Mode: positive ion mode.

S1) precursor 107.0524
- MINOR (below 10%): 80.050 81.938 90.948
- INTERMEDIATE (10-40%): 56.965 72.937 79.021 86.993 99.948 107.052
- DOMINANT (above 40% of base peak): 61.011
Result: Precursor loses C2H4 to 79.021, C2H6O to 61.011. C4H11OS+; most likely C4H10OS as [M+H]+. No structure assigned. Confidence 0.86. tR 4.3 min.
Candidates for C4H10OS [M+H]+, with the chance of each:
- Diethyl sulfoxide, CCS(=O)CC (0.16)
- something else (0.84)

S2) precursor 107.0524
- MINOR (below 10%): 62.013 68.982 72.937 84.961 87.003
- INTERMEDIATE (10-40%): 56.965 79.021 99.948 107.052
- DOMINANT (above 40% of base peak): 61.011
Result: Precursor loses C2H4 to 79.021, C2H6O to 61.011. C4H11OS+; most likely C4H10OS as [M+H]+. No structure assigned. Confidence 0.86. tR 4.3 min.
Candidates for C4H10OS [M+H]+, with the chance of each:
- Diethyl sulfoxide, CCS(=O)CC (0.17)
- something else (0.83)

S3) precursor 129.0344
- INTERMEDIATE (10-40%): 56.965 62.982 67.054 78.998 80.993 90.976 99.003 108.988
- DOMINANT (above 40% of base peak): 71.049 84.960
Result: Best ion formula, uncertain: C4H10NaOS+. This ion alone may not settle the call. Much of the strong signal is not assigned to this ion. tR 4.4 min.

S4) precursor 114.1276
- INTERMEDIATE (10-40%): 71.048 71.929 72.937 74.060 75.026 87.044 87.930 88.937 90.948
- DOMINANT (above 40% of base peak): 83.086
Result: Precursor loses CH5N to 83.086. Ion formula C7H16N+; adduct and structure open. Much of the strong signal is not assigned to this ion. tR 4.4 min.

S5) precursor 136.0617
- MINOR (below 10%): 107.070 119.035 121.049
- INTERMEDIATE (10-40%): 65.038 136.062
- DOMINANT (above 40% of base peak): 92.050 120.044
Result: Best ion formula, uncertain: C5H6N5+. tR 4.5 min.

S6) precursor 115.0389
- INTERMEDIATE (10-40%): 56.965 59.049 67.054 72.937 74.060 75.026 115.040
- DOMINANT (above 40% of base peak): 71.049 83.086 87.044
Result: Precursor loses CO to 87.044, CO2 to 71.049. C5H7O3+; most likely C5H6O3 as [M+H]+. No structure assigned. tR 4.5 min.

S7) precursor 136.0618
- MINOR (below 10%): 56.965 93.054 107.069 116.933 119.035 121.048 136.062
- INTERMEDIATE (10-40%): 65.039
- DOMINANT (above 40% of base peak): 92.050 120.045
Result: Best ion formula, uncertain: C5H6N5+. Much of the strong signal is not assigned to this ion. tR 4.5 min.

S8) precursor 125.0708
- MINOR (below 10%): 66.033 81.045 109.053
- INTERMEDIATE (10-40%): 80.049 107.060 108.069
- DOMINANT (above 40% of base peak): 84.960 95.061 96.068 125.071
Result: Precursor loses H2O to 107.060, CH2O to 95.061, CH3NO to 80.049. C6H9N2O+; most likely C6H8N2O as [M+H]+. No structure assigned. Confidence 0.85. tR 4.5 min.

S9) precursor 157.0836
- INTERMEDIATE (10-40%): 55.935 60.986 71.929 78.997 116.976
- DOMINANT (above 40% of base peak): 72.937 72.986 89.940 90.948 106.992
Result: Best ion formula, uncertain: C6H14NaO3+. This spectrum alone may not be enough to confirm it. Much of the strong signal is not assigned to this ion. tR 4.5 min.

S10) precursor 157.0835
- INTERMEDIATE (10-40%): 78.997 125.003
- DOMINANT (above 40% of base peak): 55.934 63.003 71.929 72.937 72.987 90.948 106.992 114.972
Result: Best ion formula, uncertain: C6H14NaO3+. This spectrum alone may not be enough to confirm it. Much of the strong signal is not assigned to this ion. tR 4.5 min.

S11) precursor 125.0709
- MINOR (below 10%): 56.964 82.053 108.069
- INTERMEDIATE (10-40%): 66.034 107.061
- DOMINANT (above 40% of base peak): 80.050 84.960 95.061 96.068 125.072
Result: Precursor loses H2O to 107.061, CH2O to 95.061, CH3NO to 80.050. C6H9N2O+; most likely C6H8N2O as [M+H]+. No structure assigned. Confidence 0.86. tR 4.5 min.

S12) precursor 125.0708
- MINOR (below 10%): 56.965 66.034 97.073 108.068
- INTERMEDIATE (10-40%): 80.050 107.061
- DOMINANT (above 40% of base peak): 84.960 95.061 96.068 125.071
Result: Precursor loses H2O to 107.061, CH2O to 95.061, CH3NO to 80.050. C6H9N2O+; most likely C6H8N2O as [M+H]+. No structure assigned. Confidence 0.86. tR 4.6 min.

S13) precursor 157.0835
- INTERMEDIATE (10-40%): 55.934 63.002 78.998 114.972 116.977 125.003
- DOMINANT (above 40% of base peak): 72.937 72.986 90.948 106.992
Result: Best ion formula, uncertain: C6H14NaO3+. This spectrum alone may not be enough to confirm it. Much of the strong signal is not assigned to this ion. tR 4.6 min.

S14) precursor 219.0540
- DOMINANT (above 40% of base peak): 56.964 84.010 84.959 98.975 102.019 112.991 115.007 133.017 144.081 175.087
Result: By mass alone: 144.081 C10H10N+, 102.019 C3H4NO3+. No formula scored well. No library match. tR 4.6 min.

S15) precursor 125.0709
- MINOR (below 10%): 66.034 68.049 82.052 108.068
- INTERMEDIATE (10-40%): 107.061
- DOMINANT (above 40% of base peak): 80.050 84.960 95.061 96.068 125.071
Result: Precursor loses H2O to 107.061, CH2O to 95.061, CH3NO to 80.050. C6H9N2O+; most likely C6H8N2O as [M+H]+. No structure assigned. Confidence 0.86. tR 4.6 min.

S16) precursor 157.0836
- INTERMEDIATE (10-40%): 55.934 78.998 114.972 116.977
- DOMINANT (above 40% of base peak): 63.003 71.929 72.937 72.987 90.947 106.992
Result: Best ion formula, uncertain: C6H14NaO3+. This spectrum alone may not be enough to confirm it. Much of the strong signal is not assigned to this ion. tR 4.6 min.

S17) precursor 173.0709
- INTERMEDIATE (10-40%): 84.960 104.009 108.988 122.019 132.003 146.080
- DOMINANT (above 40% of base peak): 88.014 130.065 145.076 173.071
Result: Precursor loses CO to 145.076, HNCO to 130.065. C10H9N2O+; most likely C10H8N2O as [M+H]+. No structure assigned. tR 4.7 min.

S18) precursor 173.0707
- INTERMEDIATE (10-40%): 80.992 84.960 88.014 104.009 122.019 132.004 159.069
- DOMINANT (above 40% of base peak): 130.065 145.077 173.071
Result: Precursor loses CO to 145.077, HNCO to 130.065. C10H9N2O+; most likely C10H8N2O as [M+H]+. No structure assigned. tR 4.7 min.

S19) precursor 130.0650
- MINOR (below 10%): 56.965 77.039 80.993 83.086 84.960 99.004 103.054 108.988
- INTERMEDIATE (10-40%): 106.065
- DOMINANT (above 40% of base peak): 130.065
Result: Precursor loses HCN to 103.054. Best ion formula, uncertain: C9H8N+. tR 4.7 min.

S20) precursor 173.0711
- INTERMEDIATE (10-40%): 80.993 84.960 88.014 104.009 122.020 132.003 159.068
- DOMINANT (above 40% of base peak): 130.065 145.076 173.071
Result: Precursor loses CO to 145.076, HNCO to 130.065. C10H9N2O+; most likely C10H8N2O as [M+H]+. No structure assigned. tR 4.7 min.

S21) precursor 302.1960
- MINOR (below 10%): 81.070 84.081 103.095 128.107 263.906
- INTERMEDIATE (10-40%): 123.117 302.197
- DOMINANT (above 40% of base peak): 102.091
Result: [M+H]+ of C15H27NO5; a weak lead is CC1(C)CC(OC(=O)CCC(=O)O)CC(C)(C)N1CCO or something close to it. Confidence 0.52. tR 4.8 min.
Candidates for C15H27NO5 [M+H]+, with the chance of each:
- CC1(C)CC(OC(=O)CCC(=O)O)CC(C)(C)N1CCO (0.49)
- CC1(C)CC(O)CC(C)(C)N1CCOC(=O)CCC(=O)O (0.05)
- CCON1C(C)(C)CC(OC(=O)CCC(=O)O)CC1(C)C (0.04)
- CC(O)N1C(C)(C)CC(OC(=O)CCC(=O)O)CC1(C)C (0.03)
- something else (0.39)

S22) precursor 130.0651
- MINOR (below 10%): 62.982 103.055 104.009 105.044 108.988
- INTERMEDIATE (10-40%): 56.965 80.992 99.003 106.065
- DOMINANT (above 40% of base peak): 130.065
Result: Precursor loses HCN to 103.055. Best ion formula, uncertain: C9H8N+. tR 4.8 min.

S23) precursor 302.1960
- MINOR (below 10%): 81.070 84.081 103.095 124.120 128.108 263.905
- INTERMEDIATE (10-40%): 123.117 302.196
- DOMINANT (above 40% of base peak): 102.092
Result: [M+H]+ of C15H27NO5; a weak lead is CC1(C)CC(OC(=O)CCC(=O)O)CC(C)(C)N1CCO or something close to it. Confidence 0.52. tR 4.8 min.
Candidates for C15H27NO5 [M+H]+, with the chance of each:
- CC1(C)CC(OC(=O)CCC(=O)O)CC(C)(C)N1CCO (0.49)
- CC1(C)CC(O)CC(C)(C)N1CCOC(=O)CCC(=O)O (0.05)
- CCON1C(C)(C)CC(OC(=O)CCC(=O)O)CC1(C)C (0.04)
- CC(O)N1C(C)(C)CC(OC(=O)CCC(=O)O)CC1(C)C (0.03)
- something else (0.39)

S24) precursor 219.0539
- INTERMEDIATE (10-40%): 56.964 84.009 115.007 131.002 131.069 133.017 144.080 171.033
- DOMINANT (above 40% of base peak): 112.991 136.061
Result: By mass alone: 84.009 C3H2NO2+. No formula scored well. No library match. tR 4.8 min.

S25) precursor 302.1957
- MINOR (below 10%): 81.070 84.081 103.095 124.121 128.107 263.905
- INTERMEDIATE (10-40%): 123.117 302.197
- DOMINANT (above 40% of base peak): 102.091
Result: [M+H]+ of C15H27NO5; a weak lead is CC1(C)CC(OC(=O)CCC(=O)O)CC(C)(C)N1CCO or something close to it. Confidence 0.52. tR 4.8 min.
Candidates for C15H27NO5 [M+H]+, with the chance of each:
- CC1(C)CC(OC(=O)CCC(=O)O)CC(C)(C)N1CCO (0.49)
- CC1(C)CC(O)CC(C)(C)N1CCOC(=O)CCC(=O)O (0.05)
- CCON1C(C)(C)CC(OC(=O)CCC(=O)O)CC1(C)C (0.04)
- CC(O)N1C(C)(C)CC(OC(=O)CCC(=O)O)CC1(C)C (0.03)
- something else (0.39)

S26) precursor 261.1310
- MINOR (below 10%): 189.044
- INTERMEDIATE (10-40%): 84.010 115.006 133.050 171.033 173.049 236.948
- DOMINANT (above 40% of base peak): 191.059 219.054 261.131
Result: Best ion formula, uncertain: C10H22NaO6+. This ion alone may not settle the call. Much of the strong signal is not assigned to this ion. tR 4.8 min.

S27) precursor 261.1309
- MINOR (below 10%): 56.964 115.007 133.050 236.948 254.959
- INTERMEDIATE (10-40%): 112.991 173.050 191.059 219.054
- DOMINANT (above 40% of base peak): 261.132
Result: Best ion formula, uncertain: C10H22NaO6+. This ion alone may not settle the call. tR 4.9 min.

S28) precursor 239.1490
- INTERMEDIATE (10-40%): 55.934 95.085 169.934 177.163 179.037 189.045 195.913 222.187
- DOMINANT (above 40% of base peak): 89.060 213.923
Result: Best ion formula, uncertain: C10H23O6+. This scan alone may not settle the call. Much of the strong signal is not assigned to this ion. tR 4.9 min.

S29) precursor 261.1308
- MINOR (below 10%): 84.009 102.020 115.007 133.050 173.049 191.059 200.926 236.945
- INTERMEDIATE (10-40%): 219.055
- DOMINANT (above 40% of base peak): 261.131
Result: Best ion formula, uncertain: C10H22NaO6+. This ion alone may not settle the call. tR 4.9 min.

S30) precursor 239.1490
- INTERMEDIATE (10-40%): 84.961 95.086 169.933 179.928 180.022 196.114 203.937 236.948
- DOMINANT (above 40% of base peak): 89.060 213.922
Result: Best ion formula, uncertain: C10H23O6+. This scan alone may not settle the call. Much of the strong signal is not assigned to this ion. tR 4.9 min.

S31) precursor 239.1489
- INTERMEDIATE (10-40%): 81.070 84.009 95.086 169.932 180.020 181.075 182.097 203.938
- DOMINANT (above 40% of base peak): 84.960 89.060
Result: Best ion formula, uncertain: C10H23O6+. This scan alone may not settle the call. Much of the strong signal is not assigned to this ion. tR 4.9 min.

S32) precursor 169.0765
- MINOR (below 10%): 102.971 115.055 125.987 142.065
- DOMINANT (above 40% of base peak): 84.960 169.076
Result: Reads as calcium adduct ion (CaC5H13N4+). Confidence 0.55. tR 4.9 min.

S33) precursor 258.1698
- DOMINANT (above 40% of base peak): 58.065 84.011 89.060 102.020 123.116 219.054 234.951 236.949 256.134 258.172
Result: Best ion formula, uncertain: C13H24NO4+. This spectrum alone may not be enough to confirm it. Much of the strong signal is not assigned to this ion. tR 5.0 min.

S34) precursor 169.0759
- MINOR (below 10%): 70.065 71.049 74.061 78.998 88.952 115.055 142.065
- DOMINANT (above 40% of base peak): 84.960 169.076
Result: Reads as calcium adduct ion (CaC5H13N4+). Confidence 0.55. tR 5.0 min.

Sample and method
Species: Pseudomonas aurantiaca
MS platform: maXis
Preparation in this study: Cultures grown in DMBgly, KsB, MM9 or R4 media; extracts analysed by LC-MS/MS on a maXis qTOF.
Strain: PB-St2
Project: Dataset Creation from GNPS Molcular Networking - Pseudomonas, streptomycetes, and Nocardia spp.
